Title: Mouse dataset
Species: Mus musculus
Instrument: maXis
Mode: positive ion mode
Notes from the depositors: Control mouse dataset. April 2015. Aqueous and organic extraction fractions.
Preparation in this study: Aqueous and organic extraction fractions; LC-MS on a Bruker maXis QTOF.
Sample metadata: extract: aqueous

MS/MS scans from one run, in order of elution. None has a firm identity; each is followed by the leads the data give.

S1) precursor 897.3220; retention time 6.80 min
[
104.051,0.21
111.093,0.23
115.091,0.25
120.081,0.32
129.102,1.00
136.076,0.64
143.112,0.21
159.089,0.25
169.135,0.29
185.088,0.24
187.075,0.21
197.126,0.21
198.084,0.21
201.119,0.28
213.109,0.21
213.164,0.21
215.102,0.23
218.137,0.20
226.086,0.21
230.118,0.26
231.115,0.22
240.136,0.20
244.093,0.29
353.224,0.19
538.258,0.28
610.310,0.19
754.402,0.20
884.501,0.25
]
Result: By mass alone: 129.102 C6H13N2O+, 120.081 C8H10N+. No formula scored well. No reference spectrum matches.

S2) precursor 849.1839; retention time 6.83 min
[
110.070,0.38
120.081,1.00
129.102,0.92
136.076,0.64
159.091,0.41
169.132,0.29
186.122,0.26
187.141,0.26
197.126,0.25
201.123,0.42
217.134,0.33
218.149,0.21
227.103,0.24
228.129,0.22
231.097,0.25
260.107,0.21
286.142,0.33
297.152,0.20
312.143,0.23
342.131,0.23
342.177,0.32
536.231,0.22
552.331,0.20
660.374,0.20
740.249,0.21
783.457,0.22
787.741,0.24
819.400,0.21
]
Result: By mass alone: 159.091 C10H11N2+, 129.102 C6H13N2O+, 120.081 C8H10N+, 110.070 C5H8N3+. No formula scored well. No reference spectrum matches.

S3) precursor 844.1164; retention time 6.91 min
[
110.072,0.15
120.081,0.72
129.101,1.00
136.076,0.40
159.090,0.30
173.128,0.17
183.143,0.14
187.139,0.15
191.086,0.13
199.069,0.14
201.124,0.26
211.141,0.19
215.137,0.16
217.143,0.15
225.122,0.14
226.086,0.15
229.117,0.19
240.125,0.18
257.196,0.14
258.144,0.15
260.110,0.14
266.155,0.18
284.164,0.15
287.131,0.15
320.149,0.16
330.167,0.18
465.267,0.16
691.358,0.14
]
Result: By mass alone: 159.090 C10H11N2+, 136.076 C8H10NO+, 120.081 C8H10N+. No formula scored well. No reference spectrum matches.

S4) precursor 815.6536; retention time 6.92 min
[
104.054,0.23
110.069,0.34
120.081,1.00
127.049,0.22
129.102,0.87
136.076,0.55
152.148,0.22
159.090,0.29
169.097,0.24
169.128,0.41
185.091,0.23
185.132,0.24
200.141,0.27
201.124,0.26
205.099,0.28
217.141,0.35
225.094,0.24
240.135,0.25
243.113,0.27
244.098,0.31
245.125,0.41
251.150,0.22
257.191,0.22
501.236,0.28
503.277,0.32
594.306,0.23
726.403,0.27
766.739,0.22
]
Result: By mass alone: 136.076 C8H10NO+, 120.081 C8H10N+. No formula scored well. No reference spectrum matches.

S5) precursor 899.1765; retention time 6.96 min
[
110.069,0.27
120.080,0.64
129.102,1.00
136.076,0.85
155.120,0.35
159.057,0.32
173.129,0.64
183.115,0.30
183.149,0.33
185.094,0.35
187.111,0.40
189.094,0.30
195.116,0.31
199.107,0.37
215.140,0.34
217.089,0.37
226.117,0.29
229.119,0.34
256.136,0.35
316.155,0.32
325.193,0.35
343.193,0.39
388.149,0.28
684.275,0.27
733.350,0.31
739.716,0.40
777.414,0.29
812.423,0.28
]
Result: By mass alone: 136.076 C8H10NO+, 120.080 C8H10N+. No formula scored well. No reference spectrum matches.

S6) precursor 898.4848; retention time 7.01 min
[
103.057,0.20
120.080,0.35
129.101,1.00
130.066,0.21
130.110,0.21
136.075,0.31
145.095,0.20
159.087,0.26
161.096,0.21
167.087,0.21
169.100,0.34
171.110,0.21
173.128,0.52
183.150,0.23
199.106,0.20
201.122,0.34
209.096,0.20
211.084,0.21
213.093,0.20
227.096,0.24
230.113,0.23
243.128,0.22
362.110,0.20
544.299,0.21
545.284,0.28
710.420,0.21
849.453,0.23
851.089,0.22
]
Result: By mass alone: 120.080 C8H10N+. No formula scored well. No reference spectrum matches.

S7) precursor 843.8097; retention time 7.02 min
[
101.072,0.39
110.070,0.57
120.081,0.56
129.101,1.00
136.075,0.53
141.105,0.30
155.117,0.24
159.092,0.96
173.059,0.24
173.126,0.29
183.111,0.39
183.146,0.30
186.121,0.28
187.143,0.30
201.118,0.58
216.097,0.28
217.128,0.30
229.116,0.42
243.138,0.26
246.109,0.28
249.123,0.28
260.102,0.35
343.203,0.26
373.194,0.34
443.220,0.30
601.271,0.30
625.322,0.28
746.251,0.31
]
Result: By mass alone: 120.081 C8H10N+, 110.070 C5H8N3+. No formula scored well. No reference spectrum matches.

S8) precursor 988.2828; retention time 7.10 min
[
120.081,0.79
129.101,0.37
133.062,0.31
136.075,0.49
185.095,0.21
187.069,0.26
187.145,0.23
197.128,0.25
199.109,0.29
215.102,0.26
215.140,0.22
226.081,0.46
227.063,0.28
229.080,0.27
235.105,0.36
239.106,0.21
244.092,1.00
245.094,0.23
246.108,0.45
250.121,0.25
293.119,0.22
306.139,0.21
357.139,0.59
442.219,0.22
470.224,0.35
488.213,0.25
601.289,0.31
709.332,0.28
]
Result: By mass alone: 120.081 C8H10N+. No formula scored well. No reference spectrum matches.

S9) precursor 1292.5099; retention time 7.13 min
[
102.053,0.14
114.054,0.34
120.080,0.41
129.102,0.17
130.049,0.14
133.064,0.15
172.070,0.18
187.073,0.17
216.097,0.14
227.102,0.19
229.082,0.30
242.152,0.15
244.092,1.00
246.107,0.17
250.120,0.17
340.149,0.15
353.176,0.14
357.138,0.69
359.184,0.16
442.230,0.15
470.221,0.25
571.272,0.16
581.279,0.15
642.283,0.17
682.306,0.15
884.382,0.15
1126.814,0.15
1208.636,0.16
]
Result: By mass alone: 130.049 C5H8NO3+, 129.102 C6H13N2O+, 120.080 C8H10N+, 114.054 C5H8NO2+. No formula scored well. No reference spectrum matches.

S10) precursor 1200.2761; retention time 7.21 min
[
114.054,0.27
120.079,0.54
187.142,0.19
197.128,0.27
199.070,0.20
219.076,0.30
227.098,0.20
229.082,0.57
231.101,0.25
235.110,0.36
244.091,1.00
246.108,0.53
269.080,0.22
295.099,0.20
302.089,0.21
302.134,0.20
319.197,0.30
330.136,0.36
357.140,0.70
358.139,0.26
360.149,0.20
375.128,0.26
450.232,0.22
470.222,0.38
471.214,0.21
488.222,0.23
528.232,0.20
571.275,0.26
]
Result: By mass alone: 114.054 C5H8NO2+. No formula scored well. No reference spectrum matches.

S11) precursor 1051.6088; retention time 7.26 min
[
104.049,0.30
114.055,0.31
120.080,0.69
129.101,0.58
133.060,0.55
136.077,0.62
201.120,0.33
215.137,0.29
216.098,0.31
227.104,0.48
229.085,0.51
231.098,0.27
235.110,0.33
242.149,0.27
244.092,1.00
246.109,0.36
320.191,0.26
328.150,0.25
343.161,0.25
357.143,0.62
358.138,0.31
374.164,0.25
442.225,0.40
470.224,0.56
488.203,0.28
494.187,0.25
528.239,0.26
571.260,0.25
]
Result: By mass alone: 120.080 C8H10N+, 114.055 C5H8NO2+, 104.049 C7H6N+. No formula scored well. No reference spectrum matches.

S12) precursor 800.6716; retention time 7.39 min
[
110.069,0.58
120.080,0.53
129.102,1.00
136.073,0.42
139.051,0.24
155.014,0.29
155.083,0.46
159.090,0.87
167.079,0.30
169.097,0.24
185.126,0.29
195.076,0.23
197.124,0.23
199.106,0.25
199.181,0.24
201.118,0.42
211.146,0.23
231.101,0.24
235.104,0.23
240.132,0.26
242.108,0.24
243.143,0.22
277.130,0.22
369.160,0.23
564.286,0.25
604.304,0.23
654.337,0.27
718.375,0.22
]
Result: By mass alone: 159.090 C10H11N2+, 120.080 C8H10N+. No formula scored well. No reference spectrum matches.

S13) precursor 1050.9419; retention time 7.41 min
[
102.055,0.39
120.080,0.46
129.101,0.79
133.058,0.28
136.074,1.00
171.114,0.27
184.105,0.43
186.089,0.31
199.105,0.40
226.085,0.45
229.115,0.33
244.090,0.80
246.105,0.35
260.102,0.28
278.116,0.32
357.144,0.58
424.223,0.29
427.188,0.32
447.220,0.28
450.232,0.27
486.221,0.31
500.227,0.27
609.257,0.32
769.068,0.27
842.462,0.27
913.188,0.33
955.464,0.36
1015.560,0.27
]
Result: By mass alone: 120.080 C8H10N+, 102.055 C4H8NO2+. No formula scored well. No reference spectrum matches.

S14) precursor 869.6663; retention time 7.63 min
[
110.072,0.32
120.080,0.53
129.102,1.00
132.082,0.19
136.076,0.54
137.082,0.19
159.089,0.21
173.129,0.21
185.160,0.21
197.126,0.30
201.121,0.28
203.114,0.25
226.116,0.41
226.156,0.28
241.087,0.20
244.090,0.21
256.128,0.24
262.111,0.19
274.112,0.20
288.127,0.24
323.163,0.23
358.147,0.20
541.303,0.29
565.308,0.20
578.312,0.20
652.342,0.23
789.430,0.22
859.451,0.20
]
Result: By mass alone: 129.102 C6H13N2O+, 120.080 C8H10N+. No formula scored well. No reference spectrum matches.

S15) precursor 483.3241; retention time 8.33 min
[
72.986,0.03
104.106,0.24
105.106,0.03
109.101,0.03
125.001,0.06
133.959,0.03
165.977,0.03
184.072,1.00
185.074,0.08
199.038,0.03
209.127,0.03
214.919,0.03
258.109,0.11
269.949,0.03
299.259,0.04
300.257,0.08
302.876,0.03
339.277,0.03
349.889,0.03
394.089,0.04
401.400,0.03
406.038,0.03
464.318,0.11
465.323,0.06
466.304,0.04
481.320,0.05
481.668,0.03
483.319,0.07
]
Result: By mass alone: 104.106 C5H14NO+. Formula candidates: C26H47N2O4S+, score 0.10. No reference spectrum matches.

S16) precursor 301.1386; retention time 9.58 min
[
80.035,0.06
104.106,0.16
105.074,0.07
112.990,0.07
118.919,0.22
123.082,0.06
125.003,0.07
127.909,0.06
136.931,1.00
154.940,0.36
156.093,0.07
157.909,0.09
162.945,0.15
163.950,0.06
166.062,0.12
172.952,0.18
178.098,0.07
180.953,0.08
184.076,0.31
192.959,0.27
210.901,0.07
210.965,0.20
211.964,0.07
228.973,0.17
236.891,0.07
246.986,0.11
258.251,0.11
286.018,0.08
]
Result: By mass alone: 104.106 C5H14NO+. No formula scored well. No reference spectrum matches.

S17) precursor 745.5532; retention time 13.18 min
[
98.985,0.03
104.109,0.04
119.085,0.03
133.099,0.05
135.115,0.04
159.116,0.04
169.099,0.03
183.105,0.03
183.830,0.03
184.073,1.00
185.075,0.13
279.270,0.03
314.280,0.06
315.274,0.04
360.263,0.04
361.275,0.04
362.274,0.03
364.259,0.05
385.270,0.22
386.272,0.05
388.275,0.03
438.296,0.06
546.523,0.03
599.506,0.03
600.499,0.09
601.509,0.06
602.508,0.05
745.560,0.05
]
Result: Ion formula probably C41H79NO8P+.

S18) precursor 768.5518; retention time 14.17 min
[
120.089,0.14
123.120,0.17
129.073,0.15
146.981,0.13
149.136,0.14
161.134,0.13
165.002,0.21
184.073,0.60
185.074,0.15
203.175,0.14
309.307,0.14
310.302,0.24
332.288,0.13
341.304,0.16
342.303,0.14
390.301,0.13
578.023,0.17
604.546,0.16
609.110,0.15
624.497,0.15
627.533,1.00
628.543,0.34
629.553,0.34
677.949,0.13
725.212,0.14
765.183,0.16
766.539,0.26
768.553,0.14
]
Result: Composition C43H79NO8P+; not identified further.

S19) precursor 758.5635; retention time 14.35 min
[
98.986,0.04
125.000,0.08 "C2H6O4P+"
129.929,0.03
135.007,0.03
146.986,0.03
166.064,0.04 "C12H8N+"
184.073,1.00 "C5H15NO4P+"
185.075,0.17
186.136,0.03
242.083,0.04
324.319,0.03
336.809,0.03
409.265,0.03
429.338,0.05
441.243,0.03
444.979,0.03
505.306,0.03
553.514,0.03
618.557,0.04
684.765,0.03
697.462,0.03
718.533,0.05 "C39H77NO8P+ loss of C3H4"
754.496,0.04
755.535,0.03
756.487,0.05
756.539,0.05
757.013,0.03
758.557,0.10
]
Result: Likely formula C42H80NO8P ([M+H]+, ion C42H81NO8P+). Estimated probability 0.76.
